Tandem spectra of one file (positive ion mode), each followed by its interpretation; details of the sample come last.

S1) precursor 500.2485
(104.992, 116)
(118.972, 382)
(141.018, 181) = C6H5O4+
(151.075, 992) = C9H11O2+
(152.078, 99)
(163.075, 193) = C10H11O2+
(163.182, 80)
(178.993, 117)
(191.106, 376) = C12H15O2+
(228.747, 87)
(235.999, 95)
(259.120, 79)
(271.169, 167) = C18H23O2+
(289.180, 674) = C18H25O3+
(290.182, 117)
(307.191, 145) = C18H27O4+ loss of C6H11NO6
(312.187, 75)
(325.101, 999)
(326.105, 143)
(345.938, 82)
(367.113, 89)
(469.319, 109)
Call: Best ion formula, uncertain: C24H38NO10+. (p = 0.55). Elutes at 3.7 min.

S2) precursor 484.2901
(135.117, 47) = C10H15+
(141.018, 235) = C6H5O4+
(145.101, 79) = C11H13+
(147.117, 49) = C11H15+
(159.117, 52) = C12H15+
(173.132, 60) = C13H17+
(199.148, 72) = C15H19+
(215.179, 87) = C16H23+
(255.210, 999) = C19H27+
(256.214, 223)
(273.221, 526) = C19H29O+
(274.224, 138)
(291.231, 139) = C19H31O2+ loss of C6H11NO6
Call: [M+NH4]+ of C25H38O8; probably Androsterone glucuronide, CC12CCC3C(CCC4CC(OC5OC(C(=O)O)C(O)C(O)C5O)CCC43C)C1CCC2=O or a near isomer. Likely class: Steroids and steroid derivatives. (p = 0.75). Elutes at 3.9 min.
Chance of each structure for C25H38O8 [M+NH4]+: Androsterone glucuronide, CC12CCC3C(CCC4CC(OC5OC(C(=O)O)C(O)C(O)C5O)CCC43C)C1CCC2=O: 0.75; 5alpha-dihydrotestosterone 17-O-(beta-glucuronate), CC12CCC(=O)CC1CCC1C2CCC2(C)C(OC3OC(C(=O)O)C(O)C(O)C3O)CCC12: 0.05; not listed: 0.20

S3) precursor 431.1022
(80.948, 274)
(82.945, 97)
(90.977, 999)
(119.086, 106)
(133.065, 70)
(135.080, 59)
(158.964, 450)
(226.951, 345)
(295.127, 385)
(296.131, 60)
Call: Small ions: 135.080 C9H11O+, 119.086 C9H11+. Elutes at 5.2 min.

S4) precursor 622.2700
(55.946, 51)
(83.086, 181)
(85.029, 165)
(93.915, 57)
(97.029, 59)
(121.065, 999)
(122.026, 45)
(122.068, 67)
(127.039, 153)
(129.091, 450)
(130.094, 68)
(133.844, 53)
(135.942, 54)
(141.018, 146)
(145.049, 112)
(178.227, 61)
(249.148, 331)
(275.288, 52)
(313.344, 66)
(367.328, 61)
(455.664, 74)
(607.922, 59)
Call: Formula candidates: C27H44NO15+ (62% of fragment height). Top candidate: [M+NH4]+ of C27H40O15. Assuming C27H44NO15+: peaks explained: 249.148 C15H21O3+, 145.049 C6H9O4+, 141.018 C6H5O4+, 129.091 C7H13O2+, 127.039 C6H7O3+, 121.065 C8H9O+, 97.029 C5H5O2+, 85.029 C4H5O2+, 83.086 C6H11+. Elutes at 3.2 min.

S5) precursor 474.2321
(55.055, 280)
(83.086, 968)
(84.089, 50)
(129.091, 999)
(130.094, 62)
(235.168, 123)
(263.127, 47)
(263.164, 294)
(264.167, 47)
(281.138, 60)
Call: Small ions: 129.091 C7H13O2+, 83.086 C6H11+. Elutes at 4.2 min.

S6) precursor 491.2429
(90.977, 111)
(100.112, 539) = C6H14N+
(101.116, 52)
(111.055, 51) = C5H7N2O+
(121.065, 117) = C8H9O+
(131.060, 46) = C8H7N2+
(139.050, 70) = C6H7N2O2+
(150.066, 65) = C7H8N3O+
(167.016, 440) = C8H7O2S+
(220.935, 66)
(286.064, 322) = C14H12N3O2S+
(288.921, 74)
(304.075, 164) = C14H14N3O3S+ loss of C9H21N3O
(317.136, 50)
(321.101, 999) = C14H17N4O3S+ loss of C9H18N2O
(322.085, 80) = C14H16N3O4S+ loss of C9H19N3
(322.105, 177)
(347.080, 263) = C15H15N4O4S+ loss of C8H20N2
(348.083, 41)
Call: Best ion formula, uncertain: C23H35N6O4S+. (p = 0.84). Elutes at 4.1 min.

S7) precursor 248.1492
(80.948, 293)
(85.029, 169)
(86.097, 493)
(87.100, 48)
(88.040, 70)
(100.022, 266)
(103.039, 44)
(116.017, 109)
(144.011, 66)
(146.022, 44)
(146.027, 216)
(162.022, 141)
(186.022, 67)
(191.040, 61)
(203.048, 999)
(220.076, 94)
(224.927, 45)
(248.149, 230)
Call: Best ion formula, uncertain: C11H22NO5+. This scan alone may not settle the call. Some main peaks are unassigned, so the spectrum may be mixed. Elutes at 0.3 min.

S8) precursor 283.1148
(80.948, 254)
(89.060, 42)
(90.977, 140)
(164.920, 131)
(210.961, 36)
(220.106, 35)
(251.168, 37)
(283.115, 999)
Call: The ion is C12H20NaO6+. Another ion of the same compound would help confirm this. Elutes at 2.5 min.

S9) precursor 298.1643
(55.055, 267) = C4H7+
(83.086, 999) = C6H11+
(84.089, 64)
(129.091, 101) = C7H13O2+ loss of C8H11NO3
(135.044, 62) = C8H7O2+ loss of C7H17NO3
(235.132, 92) = C14H19O3+ loss of CH5NO2
(263.128, 141) = C15H19O4+ loss of H2O + NH3
(281.138, 309) = C15H21O5+ loss of NH3
(282.142, 49)
Call: Tentatively 3-(4-carboxy-4-methylpentoxy)-4-methylbenzoic acid, Cc1ccc(C(=O)O)cc1OCCCC(C)(C)C(=O)O or a related isomer (C15H20O5, [M+NH4]+). (p = 0.51). Elutes at 3.7 min.
Chance of each structure for C15H20O5 [M+NH4]+: 3-(4-carboxy-4-methylpentoxy)-4-methylbenzoic acid, Cc1ccc(C(=O)O)cc1OCCCC(C)(C)C(=O)O: 0.41; not listed: 0.59

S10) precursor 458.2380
(55.055, 262) = C4H7+
(80.948, 78)
(83.086, 909) = C6H11+
(85.029, 481) = C4H5O2+
(87.045, 93) = C4H7O2+
(90.977, 104)
(113.024, 668) = C5H5O3+
(123.080, 75) = C8H11O+
(128.953, 104)
(129.091, 877) = C7H13O2+
(131.034, 597) = C5H7O4+
(145.049, 117) = C6H9O4+
(155.034, 308) = C7H7O4+
(173.044, 999) = C7H9O5+
(174.048, 105)
(191.055, 89) = C7H11O6+
(205.159, 183) = C14H21O+
(233.153, 494) = C15H21O2+
(234.157, 86)
(277.106, 89)
(281.149, 107)
(282.152, 71)
Call: Best ion formula, uncertain: C22H36NO9+. (p = 0.57). Elutes at 4.6 min.

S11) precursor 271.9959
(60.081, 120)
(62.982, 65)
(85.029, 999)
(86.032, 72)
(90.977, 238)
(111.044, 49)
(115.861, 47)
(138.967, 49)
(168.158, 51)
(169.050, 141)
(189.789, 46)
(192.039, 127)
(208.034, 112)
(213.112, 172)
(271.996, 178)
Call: Precursor loses SO3 to 192.039. Small ions: 85.029 C4H5O2+. Often a marker: 85.029 (the acylcarnitine marker); isomers are possible. Elutes at 2.8 min.

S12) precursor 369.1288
(90.977, 41)
(130.065, 999) = C9H8N+
(131.068, 113)
(164.920, 92)
(170.060, 103) = C11H8NO+ loss of C5H13NO7
(176.070, 98) = C10H10NO2+ loss of C6H11NO6
(232.985, 57)
(334.092, 107) = C16H16NO7+ loss of H2O + NH3
Call: Ion C16H21N2O8+, likely [M+NH4]+ of C16H17NO8; structure open. (p = 0.81). Elutes at 2.4 min.
Chance of each structure for C16H17NO8 [M+NH4]+: O=C(O)Cc1cn(C2OC(C(=O)O)C(O)C(O)C2O)c2ccccc12 (in silico): 0.11; not listed: 0.89

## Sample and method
Source: Homo sapiens
Acquired on: Q Exactive
Material: blood plasma
Data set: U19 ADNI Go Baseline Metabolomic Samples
Tags: plasma
